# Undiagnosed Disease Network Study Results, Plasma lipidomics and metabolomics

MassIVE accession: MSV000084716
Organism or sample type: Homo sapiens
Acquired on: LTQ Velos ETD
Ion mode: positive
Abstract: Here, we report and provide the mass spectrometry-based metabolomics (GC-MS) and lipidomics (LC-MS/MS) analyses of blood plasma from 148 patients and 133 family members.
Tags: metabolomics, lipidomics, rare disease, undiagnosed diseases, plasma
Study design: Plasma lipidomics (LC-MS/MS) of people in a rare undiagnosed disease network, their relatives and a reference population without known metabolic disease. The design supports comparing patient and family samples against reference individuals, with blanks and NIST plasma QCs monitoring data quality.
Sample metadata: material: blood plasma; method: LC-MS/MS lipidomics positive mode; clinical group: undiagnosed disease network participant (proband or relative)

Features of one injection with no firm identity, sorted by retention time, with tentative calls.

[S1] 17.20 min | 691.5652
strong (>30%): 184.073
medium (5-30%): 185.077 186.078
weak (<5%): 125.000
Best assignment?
Reads as inorganic or metal-containing ion. This scan alone may not settle the call.

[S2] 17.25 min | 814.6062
strong (>30%): 146.982 184.074 [C5H15NO4P+] 502.328 [C26H49NO6P+] 631.469 [C35H68O7P+]
medium (5-30%): 104.106 125.001 [C2H6O4P+] 135.961 181.026 [C5H10O5P+] 225.214 245.275 478.330 [C24H49NO6P+] 479.334 480.330 503.331 504.331 524.313 525.317 526.329 [C28H49NO6P+] 527.331 528.349 609.484 755.464
Best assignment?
A weak lead: SM 39:5;O4, C44H81N2O8P, [M+NH4]+.

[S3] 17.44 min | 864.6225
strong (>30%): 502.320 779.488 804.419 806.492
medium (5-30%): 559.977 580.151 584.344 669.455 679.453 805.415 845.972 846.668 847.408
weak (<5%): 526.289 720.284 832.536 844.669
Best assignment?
Tentative composition C46H90NO11S+. This scan alone may not settle the call. Much of the strong signal is not assigned to this ion.

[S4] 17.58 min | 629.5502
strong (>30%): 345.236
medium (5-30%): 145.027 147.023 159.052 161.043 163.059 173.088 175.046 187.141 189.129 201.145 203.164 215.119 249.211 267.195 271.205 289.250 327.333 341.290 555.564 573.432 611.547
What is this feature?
Tentative composition C41H73O4+. Much of the strong signal is not assigned to this ion.

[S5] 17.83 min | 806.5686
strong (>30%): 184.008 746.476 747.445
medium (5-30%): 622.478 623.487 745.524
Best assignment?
Tentative composition C46H81NO8P+. This scan alone may not settle the call. Much of the strong signal is not assigned to this ion.

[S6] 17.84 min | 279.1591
strong (>30%): 149.023 [C8H5O3+]
What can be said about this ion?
Likely formula C16H22O4 ([M+H]+, ion C16H23O4+). Likely class: Benzene and substituted derivatives.
Candidates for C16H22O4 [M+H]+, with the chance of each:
- Dibutyl phthalate, CCCCOC(=O)c1ccccc1C(=O)OCCCC 32%
- Octyl hydrogen phthalate, CCCCCCCCOC(=O)c1ccccc1C(=O)O 6%
- Diisobutyl phthalate, CC(C)COC(=O)c1ccccc1C(=O)OCC(C)C 6%
- other 56%

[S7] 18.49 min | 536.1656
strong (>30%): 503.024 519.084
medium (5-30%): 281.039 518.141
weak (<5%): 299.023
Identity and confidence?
Reads as siloxane background ion. This scan alone may not settle the call.

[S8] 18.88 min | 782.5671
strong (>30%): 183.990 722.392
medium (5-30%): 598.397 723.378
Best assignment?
Tentative composition C44H81NO8P+. This scan alone may not settle the call.
